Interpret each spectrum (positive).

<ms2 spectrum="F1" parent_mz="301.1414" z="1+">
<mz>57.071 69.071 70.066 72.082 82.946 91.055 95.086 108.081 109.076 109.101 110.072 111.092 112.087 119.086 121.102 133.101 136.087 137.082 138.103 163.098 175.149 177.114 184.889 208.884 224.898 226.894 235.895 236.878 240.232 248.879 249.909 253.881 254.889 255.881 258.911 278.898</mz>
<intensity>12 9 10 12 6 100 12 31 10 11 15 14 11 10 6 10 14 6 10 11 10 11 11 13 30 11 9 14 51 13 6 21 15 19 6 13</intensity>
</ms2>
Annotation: Low-mass fragments fit 138.103 C7H12N3+, 136.087 C7H10N3+, 133.101 C10H13+, 121.102 C9H13+, 119.086 C9H11+, 112.087 C5H10N3+, 111.092 C6H11N2+, 110.072 C5H8N3+, 109.101 C8H13+, 109.076 C6H9N2+, 108.081 C7H10N+, 95.086 C7H11+, 91.055 C7H7+, 72.082 C4H10N+, 70.066 C4H8N+, 69.071 C5H9+. Retention time: 348 s.

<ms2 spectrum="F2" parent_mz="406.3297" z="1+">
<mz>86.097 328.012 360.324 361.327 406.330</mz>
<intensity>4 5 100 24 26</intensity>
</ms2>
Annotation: Best ion formula, uncertain: C23H45NNaO3+. This scan alone may not settle the call. (p = 0.75). Retention time: 349 s.
Ranked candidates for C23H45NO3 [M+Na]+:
  0.19 Serinolamide A, CCCCCCCCCCCCCC=CCCC(=O)N(C)C(CO)COC
  0.03 11-(dodecanoylamino)undecanoic acid, CCCCCCCCCCCC(=O)NCCCCCCCCCCC(=O)O
  0.78 other
Peak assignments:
  406.330: C23H45NNaO3+ (precursor)
  360.324: C22H43NNaO+
  86.097: C5H12N+

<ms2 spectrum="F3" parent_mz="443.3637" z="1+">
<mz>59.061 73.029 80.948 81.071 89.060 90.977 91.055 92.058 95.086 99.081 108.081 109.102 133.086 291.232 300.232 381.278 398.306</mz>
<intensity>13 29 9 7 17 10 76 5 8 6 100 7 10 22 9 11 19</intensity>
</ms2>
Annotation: Precursor loses C2H7N to 398.306. Candidate ion formulas, none certain: C28H47N2O2+ (score 0.72, explains 69%). Top candidate: [M+H]+ of C28H46N2O2. Assuming C28H47N2O2+: assigned ions: 398.306 C26H40NO2+, 291.232 C19H31O2+, 109.102 C8H13+, 108.081 C7H10N+, 99.081 C6H11O+, 95.086 C7H11+, 91.055 C7H7+, 81.071 C6H9+, 73.029 C3H5O2+, 59.061 C2H7N2+. Retention time: 349 s.

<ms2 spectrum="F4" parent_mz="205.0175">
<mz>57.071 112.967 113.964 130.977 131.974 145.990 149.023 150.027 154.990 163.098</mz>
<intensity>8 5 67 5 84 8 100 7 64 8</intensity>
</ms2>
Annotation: Probably not a sample metabolite as such: iron adduct ion, FeC7H9N4+. (p = 0.86). Retention time: 349 s.

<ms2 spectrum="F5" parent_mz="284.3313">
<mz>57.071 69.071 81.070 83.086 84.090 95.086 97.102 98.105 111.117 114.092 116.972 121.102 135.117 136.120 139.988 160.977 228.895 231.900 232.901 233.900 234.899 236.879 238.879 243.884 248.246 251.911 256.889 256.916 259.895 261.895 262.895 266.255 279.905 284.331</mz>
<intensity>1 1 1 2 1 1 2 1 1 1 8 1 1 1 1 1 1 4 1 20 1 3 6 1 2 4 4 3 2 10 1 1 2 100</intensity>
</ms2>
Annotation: Likely inorganic or metal-containing ion. This scan alone may not settle the call. (p = 0.78). Retention time: 350 s.

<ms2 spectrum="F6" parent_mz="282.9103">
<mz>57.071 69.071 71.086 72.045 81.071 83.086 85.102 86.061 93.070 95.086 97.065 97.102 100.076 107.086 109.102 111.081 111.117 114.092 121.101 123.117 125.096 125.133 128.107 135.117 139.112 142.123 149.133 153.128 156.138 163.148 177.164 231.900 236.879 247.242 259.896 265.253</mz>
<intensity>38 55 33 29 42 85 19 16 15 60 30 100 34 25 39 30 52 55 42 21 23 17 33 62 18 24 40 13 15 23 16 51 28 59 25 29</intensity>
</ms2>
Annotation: Likely inorganic or metal-containing ion. This scan alone may not settle the call. (p = 0.77). Retention time: 350 s.

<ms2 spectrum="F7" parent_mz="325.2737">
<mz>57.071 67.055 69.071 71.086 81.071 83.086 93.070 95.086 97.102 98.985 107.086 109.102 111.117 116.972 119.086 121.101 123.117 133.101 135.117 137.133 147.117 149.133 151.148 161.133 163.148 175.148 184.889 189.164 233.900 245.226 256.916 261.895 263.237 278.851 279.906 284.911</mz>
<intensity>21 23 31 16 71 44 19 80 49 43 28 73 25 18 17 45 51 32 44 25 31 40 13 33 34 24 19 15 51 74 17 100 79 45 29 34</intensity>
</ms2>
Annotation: Composition C20H37O3+; not identified further. Class: Fatty Acyls. (p = 0.99). Retention time: 350 s.
Peak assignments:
  263.237: C18H31O+
  245.226: C18H29+
  175.148: C13H19+
  163.148: C12H19+
  161.133: C12H17+
  151.148: C11H19+
  149.133: C11H17+
  147.117: C11H15+
  137.133: C10H17+
  135.117: C10H15+
  133.101: C10H13+
  123.117: C9H15+
  121.101: C9H13+
  119.086: C9H11+
  111.117: C8H15+
  109.102: C8H13+
  107.086: C8H11+
  97.102: C7H13+
  95.086: C7H11+
  93.070: C7H9+
  83.086: C6H11+
  81.071: C6H9+
  71.086: C5H11+
  69.071: C5H9+
  67.055: C5H7+
  57.071: C4H9+

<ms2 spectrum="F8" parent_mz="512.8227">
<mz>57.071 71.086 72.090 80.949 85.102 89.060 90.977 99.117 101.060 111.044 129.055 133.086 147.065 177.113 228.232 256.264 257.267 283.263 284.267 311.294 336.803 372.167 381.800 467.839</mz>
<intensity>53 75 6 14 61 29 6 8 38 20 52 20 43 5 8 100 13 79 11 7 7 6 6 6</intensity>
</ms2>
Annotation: Low-mass fragments fit 129.055 C6H9O3+, 111.044 C6H7O2+, 101.060 C5H9O2+, 99.117 C7H15+, 89.060 C4H9O2+, 85.102 C6H13+, 71.086 C5H11+. Retention time: 350 s.

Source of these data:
Mass spectrometer: Q Exactive Plus
Study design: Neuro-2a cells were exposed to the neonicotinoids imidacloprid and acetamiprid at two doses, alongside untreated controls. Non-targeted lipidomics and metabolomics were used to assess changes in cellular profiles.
Sample metadata: run type: pooled QC
Data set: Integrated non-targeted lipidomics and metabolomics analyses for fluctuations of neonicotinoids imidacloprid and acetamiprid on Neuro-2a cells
